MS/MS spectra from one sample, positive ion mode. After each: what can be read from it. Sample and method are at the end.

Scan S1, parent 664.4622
Major (> 20 %): 133.0856 [C6H13O3+],165.0905 [C10H13O2+],177.1116 [C8H17O4+],233.1893 [C16H25O+],277.2156 [C18H29O2+]. Minor (≤ 20 %): 121.0646 [C8H9O+],131.0700 [C6H11O3+],147.0801 [C10H11O+],149.0957 [C10H13O+],175.0961 [C8H15O4+],191.1061 [C12H15O2+],209.1167 [C12H17O3+],221.1376 [C10H21O5+],259.2050 [C18H27O+],321.2417 [C20H33O3+].
ID: [M+NH4]+ of C34H62O11; a weak lead is Oxtoxynol-10, CC(C)(C)CC(C)(C)c1ccc(OCCOCCOCCOCCOCCOCCOCCOCCOCCOCCO)cc1 or something close to it. Likely class: Benzene and substituted derivatives. Confidence 0.51. RT 860 s.
Candidates for C34H62O11 [M+NH4]+, with the chance of each: Oxtoxynol-10, CC(C)(C)CC(C)(C)c1ccc(OCCOCCOCCOCCOCCOCCOCCOCCOCCOCCO)cc1: 29%; CCCCCCCCc1ccc(OCCOCCOCCOCCOCCOCCOCCOCCOCCOCCO)cc1: 9%; CCCCCC(C)(C)c1ccc(OCCOCCOCCOCCOCCOCCOCCOCCOCCOCCO)cc1: 3%; none of these: 59%

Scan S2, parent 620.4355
Major (> 20 %): 121.0645 [C8H9O+],133.0856 [C6H13O3+],165.0904 [C10H13O2+],177.1115 [C8H17O4+],233.1891 [C16H25O+],277.2154 [C18H29O2+]. Minor (≤ 20 %): 131.0699 [C6H11O3+],147.0800 [C10H11O+],149.0956 [C10H13O+],175.0958 [C8H15O4+],191.1059 [C12H15O2+],209.1165 [C12H17O3+],221.1375 [C10H21O5+],259.2048 [C18H27O+],321.2413 [C20H33O3+],491.2838 [C24H43O10+],603.4083 [C32H59O10+ loss of NH3].
ID: [M+NH4]+ of C32H58O10; a weak lead is CCCCCCCCc1ccc(OCCOCCOCCOCCOCCOCCOCCOCCOCCO)cc1 or something close to it. Likely class: Benzene and substituted derivatives. Confidence 0.52. RT 875 s.
Candidates for C32H58O10 [M+NH4]+, with the chance of each: Igepal CA, CC(C)(C)CC(C)(C)c1ccc(OCCOCCOCCOCCOCCOCCOCCOCCOCCO)cc1: 30%; CCCCCCCCc1ccc(OCCOCCOCCOCCOCCOCCOCCOCCOCCO)cc1: 14%; none of these: 56%

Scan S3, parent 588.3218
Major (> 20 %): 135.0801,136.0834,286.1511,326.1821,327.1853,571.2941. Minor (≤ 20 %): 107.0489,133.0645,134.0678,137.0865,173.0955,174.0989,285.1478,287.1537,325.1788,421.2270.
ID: Losses from the precursor: NH3 to 571.2941. Candidate ion formulas, none certain: C29H47N3NaO8+ (96% of fragment height). RT 863 s.

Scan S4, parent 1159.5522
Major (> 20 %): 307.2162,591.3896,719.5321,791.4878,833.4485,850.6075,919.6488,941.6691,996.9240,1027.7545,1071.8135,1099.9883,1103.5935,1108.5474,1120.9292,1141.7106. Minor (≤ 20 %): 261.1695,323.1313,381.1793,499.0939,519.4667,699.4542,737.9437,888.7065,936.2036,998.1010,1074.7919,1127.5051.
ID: Best ion formula, uncertain: C72H80NaO12+. This ion alone may not settle the call. RT 869 s.

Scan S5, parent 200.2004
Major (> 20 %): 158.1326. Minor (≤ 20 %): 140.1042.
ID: Best ion formula, uncertain: C12H26NO+. Much of the strong signal is not assigned to this ion. RT 881 s.

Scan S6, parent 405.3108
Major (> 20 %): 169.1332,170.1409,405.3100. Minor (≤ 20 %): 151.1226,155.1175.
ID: Candidate ion formulas, none certain: C24H41N2O3+ (100% of fragment height). The first would be C24H40N2O3 as [M+H]+. Assuming C24H41N2O3+: fragments: 169.1332 C9H17N2O+, 155.1175 C8H15N2O+, 151.1226 C9H15N2+. RT 904 s.

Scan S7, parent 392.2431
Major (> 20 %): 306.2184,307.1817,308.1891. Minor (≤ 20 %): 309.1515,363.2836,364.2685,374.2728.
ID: No confident match or formula. RT 895 s.

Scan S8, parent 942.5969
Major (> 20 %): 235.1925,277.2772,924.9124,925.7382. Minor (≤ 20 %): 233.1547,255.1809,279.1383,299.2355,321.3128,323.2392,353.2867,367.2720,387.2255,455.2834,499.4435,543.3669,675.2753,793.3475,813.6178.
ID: The ion is C46H88NO18+. A better scan would help confirm this. RT 907 s.

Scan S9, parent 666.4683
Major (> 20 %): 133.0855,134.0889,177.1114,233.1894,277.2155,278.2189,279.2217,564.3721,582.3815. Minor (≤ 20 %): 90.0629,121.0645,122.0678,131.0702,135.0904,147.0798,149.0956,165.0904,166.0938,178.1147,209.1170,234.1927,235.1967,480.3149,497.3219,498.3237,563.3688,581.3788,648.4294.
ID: Best ion formula, uncertain: C34H66NO11+. What was isolated is the M+2 isotope of that ion. Confidence 0.74. RT 866 s.

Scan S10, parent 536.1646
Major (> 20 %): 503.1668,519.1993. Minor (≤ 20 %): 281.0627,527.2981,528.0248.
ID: Reads as siloxane background ion. A better scan would help confirm this. Confidence 0.93. RT 889 s.

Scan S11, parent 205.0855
Major (> 20 %): 121.1007 [C9H13+ loss of C3O3],135.0800 [C9H11O+ loss of C3H2O2],135.1163,149.0590 [C9H9O2+ loss of C3H4O],149.0954 [C10H13O+ loss of C2O2],149.1318,163.1111,177.0544 [C10H9O3+ loss of C2H4],177.0903 [C11H13O2+ loss of CO],177.1266,187.1108,205.0864 [C12H13O3+ precursor]. Minor (≤ 20 %): 93.0695 [C7H9+],95.0853,97.1011,107.0490 [C7H7O+ loss of C5H6O2],107.0852 [C8H11+ loss of C4H2O3],109.1008,121.0641 [C8H9O+ loss of C4H4O2],123.1163,131.0856 [C10H11+ loss of C2H2O3],145.1005,159.0798 [C11H11O+ loss of CH2O2],159.1162,161.0961 [C11H13O+ loss of CO2],163.0751 [C10H11O2+ loss of C2H2O],163.1477,187.1474.
ID: Best ion formula, uncertain: C12H13O3+. Confidence 0.62. RT 856 s.
Candidates for C12H14O4 [M+H-H2O]+, with the chance of each: 4-(4-ethoxyphenyl)-4-oxobutanoic acid, CCOc1ccc(C(=O)CCC(=O)O)cc1: 17%; none of these: 83%

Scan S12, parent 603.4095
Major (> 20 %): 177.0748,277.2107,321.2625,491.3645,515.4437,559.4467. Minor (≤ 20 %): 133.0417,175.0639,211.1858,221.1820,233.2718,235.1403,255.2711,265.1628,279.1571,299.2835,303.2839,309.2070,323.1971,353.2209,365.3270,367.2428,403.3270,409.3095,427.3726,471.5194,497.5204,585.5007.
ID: Best ion formula, uncertain: C32H59O10+. A better scan would help confirm this. Much of the strong signal is not assigned to this ion. RT 887 s.

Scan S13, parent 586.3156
Major (> 20 %): 135.0801 [C9H11O+],285.1476 [C18H21O3+],325.1787 [C21H25O3+],569.2876 [C36H41O6+ loss of NH3]. Minor (≤ 20 %): 107.0488 [C7H7O+],133.0645 [C9H9O+],173.0954 [C12H13O+],191.1059 [C12H15O2+],419.2202 [C27H31O4+].
ID: [M+NH4]+ of C36H40O6; a weak lead is CC(C)(c1ccc(O)cc1)c1ccc(OCC(O)COc2ccc(C(C)(C)c3ccc(OCC4CO4)cc3)cc2)cc1 or something close to it. Likely class: Benzene and substituted derivatives. Confidence 0.50. RT 903 s.
Candidates for C36H40O6 [M+NH4]+, with the chance of each: CC(C)(c1ccc(O)cc1)c1ccc(OCC(O)COc2ccc(C(C)(C)c3ccc(OCC4CO4)cc3)cc2)cc1: 22%; CC1(C)c2ccc(cc2)OCC(O)COc2ccc(cc2)C(C)(C)c2ccc(cc2)OCC(O)COc2ccc1cc2: 22%; none of these: 56%

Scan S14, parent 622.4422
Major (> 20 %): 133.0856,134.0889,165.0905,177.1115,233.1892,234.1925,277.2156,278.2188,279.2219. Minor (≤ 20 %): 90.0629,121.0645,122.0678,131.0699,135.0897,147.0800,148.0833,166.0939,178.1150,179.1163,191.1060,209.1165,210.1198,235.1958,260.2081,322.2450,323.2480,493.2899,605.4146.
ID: Best ion formula, uncertain: C32H62NO10+. What was isolated is the M+2 isotope of that ion. Confidence 0.63. RT 883 s.

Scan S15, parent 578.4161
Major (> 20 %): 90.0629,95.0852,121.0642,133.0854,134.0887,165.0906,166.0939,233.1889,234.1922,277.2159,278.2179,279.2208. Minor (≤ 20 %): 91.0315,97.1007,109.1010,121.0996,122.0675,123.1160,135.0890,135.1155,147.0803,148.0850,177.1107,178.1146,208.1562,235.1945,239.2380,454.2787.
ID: Fragments with one fitting formula: 109.1010 C8H13+, 97.1007 C7H13+, 95.0852 C7H11+. RT 897 s.

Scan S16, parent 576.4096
Major (> 20 %): 121.0645 [C8H9O+],133.0855 [C6H13O3+],165.0904 [C10H13O2+],177.1115 [C8H17O4+],233.1891 [C16H25O+],277.2154 [C18H29O2+]. Minor (≤ 20 %): 131.0699 [C6H11O3+],147.0800 [C10H11O+],149.0956 [C10H13O+],191.1059 [C12H15O2+],209.1164 [C12H17O3+],221.1373 [C10H21O5+],259.2047 [C18H27O+],321.2414,447.2576 [C22H39O9+],559.3820 [C30H55O9+ loss of NH3].
ID: [M+NH4]+ of C30H54O9; a weak lead is Anapoe-X-114, CC(C)(C)CC(C)(C)c1ccc(OCCOCCOCCOCCOCCOCCOCCOCCO)cc1 or something close to it. Likely class: Benzene and substituted derivatives. Confidence 0.52. RT 892 s.
Candidates for C30H54O9 [M+NH4]+, with the chance of each: Anapoe-X-114, CC(C)(C)CC(C)(C)c1ccc(OCCOCCOCCOCCOCCOCCOCCOCCO)cc1: 36%; none of these: 64%

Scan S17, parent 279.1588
Major (> 20 %): 95.0854 [C7H11+],109.1010 [C8H13+],121.1009 [C9H13+],123.1165 [C9H15+],135.1164 [C10H15+],137.0956 [C9H13O+],149.0228 [C8H5O3+],261.2204. Minor (≤ 20 %): 107.0853 [C8H11+],111.0801 [C7H11O+],119.0850 [C9H11+],123.0800 [C8H11O+],125.0958 [C8H13O+],127.1113 [C8H15O+],133.1007 [C10H13+],135.0802 [C9H11O+],137.1319 [C10H17+],139.1114 [C9H15O+],149.0593 [C9H9O2+],149.0956 [C10H13O+],149.1319 [C11H17+],151.1472 [C11H19+],159.1166 [C12H15+],163.1112 [C11H15O+],177.1263 [C12H17O+],221.1892,243.2098,261.1844.
ID: C16H23O4+; most likely C16H22O4 as [M+H]+. No structure assigned. Likely class: Benzene and substituted derivatives. Confidence 0.94. RT 864 s.
Candidates for C16H22O4 [M+H]+, with the chance of each: Dibutyl phthalate, CCCCOC(=O)c1ccccc1C(=O)OCCCC: 20%; Diisobutyl phthalate, CC(C)COC(=O)c1ccccc1C(=O)OCC(C)C: 11%; MEHP, CCCCC(CC)COC(=O)c1ccccc1C(=O)O: 6%; Octyl hydrogen phthalate, CCCCCCCCOC(=O)c1ccccc1C(=O)O: 4%; none of these: 59%

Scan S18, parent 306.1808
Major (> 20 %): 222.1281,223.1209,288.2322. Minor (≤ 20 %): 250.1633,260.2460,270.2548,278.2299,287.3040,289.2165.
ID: Candidate ion formulas, none certain: C16H24N3O3+ (45% of fragment height). RT 853 s.

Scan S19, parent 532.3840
Major (> 20 %): 121.0645 [C8H9O+],133.0856,165.0905 [C10H13O2+],177.1116,209.1166 [C12H17O3+],233.1892 [C16H25O+],277.2156 [C18H29O2+],403.2315 [C20H35O8+]. Minor (≤ 20 %): 147.0801 [C10H11O+],191.1061 [C12H15O2+],221.1376,259.2049 [C18H27O+],315.1792 [C16H27O6+],321.2416,359.2056 [C18H31O7+],515.3565 [C28H51O8+ loss of NH3].
ID: [M+NH4]+ of C28H50O8; a weak lead is CC(C)(C)CC(C)(C)c1ccc(OCCOCCOCCOCCOCCOCCOCCO)cc1 or something close to it. Likely class: Benzene and substituted derivatives. Confidence 0.52. RT 908 s.
Candidates for C28H50O8 [M+NH4]+, with the chance of each: CC(C)(C)CC(C)(C)c1ccc(OCCOCCOCCOCCOCCOCCOCCO)cc1: 43%; none of these: 57%

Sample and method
Organism or sample type: Homo sapiens
MS platform: LTQ Orbitrap Velos
Study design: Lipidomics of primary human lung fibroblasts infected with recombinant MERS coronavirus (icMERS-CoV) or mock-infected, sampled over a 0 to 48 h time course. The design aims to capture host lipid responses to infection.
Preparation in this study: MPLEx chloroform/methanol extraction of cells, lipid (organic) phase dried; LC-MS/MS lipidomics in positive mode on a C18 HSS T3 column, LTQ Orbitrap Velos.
Treatment: mock infection (control)
Material: primary lung fibroblasts
Time: 12 h
Method: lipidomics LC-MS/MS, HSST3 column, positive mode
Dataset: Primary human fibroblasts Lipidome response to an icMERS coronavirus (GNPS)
